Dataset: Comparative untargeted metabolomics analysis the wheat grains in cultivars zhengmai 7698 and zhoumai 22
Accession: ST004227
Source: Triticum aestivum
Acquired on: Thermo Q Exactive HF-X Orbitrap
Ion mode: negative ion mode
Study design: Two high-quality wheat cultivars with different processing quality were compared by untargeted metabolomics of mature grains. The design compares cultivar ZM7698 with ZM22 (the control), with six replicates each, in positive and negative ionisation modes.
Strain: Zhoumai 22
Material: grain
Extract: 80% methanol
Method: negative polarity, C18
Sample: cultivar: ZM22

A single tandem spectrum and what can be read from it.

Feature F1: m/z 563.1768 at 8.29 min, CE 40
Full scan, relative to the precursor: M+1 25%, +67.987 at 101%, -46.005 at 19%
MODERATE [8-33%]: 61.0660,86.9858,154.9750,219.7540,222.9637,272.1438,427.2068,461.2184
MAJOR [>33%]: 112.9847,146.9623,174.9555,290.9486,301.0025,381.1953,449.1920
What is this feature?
Candidate ion formulas, none certain: C22H36N4O7PS2- 0.26. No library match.
